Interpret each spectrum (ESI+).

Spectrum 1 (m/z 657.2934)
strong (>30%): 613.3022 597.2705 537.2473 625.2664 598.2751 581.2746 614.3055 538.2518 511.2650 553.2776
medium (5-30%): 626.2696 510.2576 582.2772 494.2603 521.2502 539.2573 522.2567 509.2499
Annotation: Tentative composition C36H41N4O8+. This ion alone may not settle the call. (p = 0.74). Observed at 4.0 min.
Peak formulas, by exact mass: 494.2603: C35H32N3+ loss of CH9NO8; 521.2502: C29H35N3O6+•; 537.2473: C31H37O8+ loss of C5H4N4; 581.2746: C34H37N4O5+ loss of C2H4O3; 597.2705: C34H37N4O6+ loss of C2H4O2; 613.3022: C35H41N4O6+ loss of CO2; 625.2664: C35H37N4O7+ loss of CH4O

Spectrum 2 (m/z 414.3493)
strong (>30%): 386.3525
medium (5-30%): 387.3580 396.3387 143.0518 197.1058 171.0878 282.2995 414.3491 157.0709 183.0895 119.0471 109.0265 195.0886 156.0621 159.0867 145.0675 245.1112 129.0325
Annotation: Neutral losses: H2O to 396.3387, CO to 386.3525. Fragments with one fitting formula: 171.0878 C6H11N4O2+. Tentative formulas, best first: C26H44N3O+ (31% of fragment height). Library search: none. Observed at 4.1 min.

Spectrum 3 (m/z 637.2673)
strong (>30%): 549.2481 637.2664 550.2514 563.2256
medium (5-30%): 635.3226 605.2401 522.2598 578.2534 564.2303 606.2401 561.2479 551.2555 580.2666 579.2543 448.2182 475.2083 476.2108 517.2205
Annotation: C36H37N4O7+; most likely C36H36N4O7 as [M+H]+. No structure assigned. Observed at 4.2 min.

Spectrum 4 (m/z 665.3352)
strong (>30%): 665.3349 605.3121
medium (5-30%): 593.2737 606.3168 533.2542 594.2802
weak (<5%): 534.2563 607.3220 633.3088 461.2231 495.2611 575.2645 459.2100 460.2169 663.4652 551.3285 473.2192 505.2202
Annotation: Tentative composition C39H45N4O6+. Observed at 4.3 min.

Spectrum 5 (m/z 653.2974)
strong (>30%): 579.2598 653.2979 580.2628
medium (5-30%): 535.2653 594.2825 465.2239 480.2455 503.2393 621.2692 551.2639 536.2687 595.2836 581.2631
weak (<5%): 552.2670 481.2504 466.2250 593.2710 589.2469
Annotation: C37H41N4O7+; most likely C37H40N4O7 as [M+H]+. No structure assigned. (p = 0.77). Observed at 4.4 min.
Candidates for C37H40N4O7 [M+H]+, with the chance of each: C=Cc1c2[nH]c(c1C)C=C1N=C(C(=C(O)C(=O)OC)C3=NC(=CC4=NC(=C2)C(C)=C4CC)C(C)=C3C(=O)OC)C(CCC(=O)OC)C1C (0.13); something else (0.87)
Peak formulas, by exact mass: 551.2639: C33H35N4O4+ loss of C4H6O3; 579.2598: C34H35N4O5+ loss of C3H6O2; 594.2825: C35H38N4O5+•; 621.2692: C36H37N4O6+ loss of CH4O; 653.2979: precursor

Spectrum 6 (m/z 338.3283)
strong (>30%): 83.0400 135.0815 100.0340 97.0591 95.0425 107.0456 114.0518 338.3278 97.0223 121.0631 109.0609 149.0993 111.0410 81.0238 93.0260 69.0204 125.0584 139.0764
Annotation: No confident formula. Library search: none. Observed at 4.4 min.

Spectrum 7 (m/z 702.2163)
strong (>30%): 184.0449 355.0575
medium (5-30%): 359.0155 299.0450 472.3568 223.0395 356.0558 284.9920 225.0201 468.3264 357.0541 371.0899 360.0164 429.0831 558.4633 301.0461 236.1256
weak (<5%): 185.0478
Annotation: Tentative formulas, best first: C33H40N3O10S2+ (83% of fragment height). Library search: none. Observed at 4.5 min.

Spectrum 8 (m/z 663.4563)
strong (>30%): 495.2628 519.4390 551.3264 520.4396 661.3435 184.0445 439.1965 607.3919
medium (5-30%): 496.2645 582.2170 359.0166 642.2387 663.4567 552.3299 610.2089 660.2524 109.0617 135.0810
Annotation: Tentative composition C42H64O4P+. This spectrum alone may not be enough to confirm it. Observed at 4.5 min.

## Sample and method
Organism or sample type: Pseudo-nitzschia multistriata
Acquired on: impact HD
This injection: material: cells (endometabolome)
Title: Pseudo-nitzschia multistriata
MassIVE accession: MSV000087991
